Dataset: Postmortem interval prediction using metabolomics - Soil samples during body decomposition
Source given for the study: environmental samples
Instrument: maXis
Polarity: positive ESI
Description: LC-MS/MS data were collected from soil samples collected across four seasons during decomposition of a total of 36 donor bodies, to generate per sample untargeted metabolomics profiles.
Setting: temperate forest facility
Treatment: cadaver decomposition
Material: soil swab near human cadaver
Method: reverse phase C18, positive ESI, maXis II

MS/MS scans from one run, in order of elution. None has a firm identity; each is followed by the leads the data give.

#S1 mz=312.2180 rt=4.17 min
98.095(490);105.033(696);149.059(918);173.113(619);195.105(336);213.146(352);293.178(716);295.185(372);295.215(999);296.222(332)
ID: By mass alone: 98.095 C6H12N+.

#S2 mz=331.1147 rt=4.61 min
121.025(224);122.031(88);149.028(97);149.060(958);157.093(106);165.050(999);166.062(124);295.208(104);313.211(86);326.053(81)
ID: Ion formula C18H19O6+; adduct and structure open. This scan alone may not settle the call. Much of the strong signal is not assigned to this ion.

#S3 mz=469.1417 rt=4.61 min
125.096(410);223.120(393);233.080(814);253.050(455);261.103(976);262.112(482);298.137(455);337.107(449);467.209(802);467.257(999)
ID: Ion formula probably C23H26NaO9+. This ion alone may not settle the call.

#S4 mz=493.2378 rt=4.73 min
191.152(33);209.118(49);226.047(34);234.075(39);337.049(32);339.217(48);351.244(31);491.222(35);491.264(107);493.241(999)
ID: Unassigned.

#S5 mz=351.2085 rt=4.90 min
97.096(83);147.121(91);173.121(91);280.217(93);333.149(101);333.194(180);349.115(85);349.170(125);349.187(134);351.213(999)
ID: No annotation.

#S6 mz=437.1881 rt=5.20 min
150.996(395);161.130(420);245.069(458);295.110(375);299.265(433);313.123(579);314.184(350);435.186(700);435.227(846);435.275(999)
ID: Ion formula probably C24H30NaO6+. This ion alone may not settle the call.

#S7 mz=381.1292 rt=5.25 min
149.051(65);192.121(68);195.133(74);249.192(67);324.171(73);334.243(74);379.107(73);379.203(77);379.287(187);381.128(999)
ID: Ion formula C20H22NaO6+; adduct and structure open. This ion alone may not settle the call.

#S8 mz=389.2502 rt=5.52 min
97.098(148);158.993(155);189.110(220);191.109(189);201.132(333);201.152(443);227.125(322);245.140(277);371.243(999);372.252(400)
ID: Ion formula probably C20H37O7+.
Fragment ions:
  158.993 = C5H3O6+
  189.110 = C9H17O4+
  245.140 = C12H21O5+ (C8H16O2 lost)
  371.243 = C20H35O6+ (H2O lost)
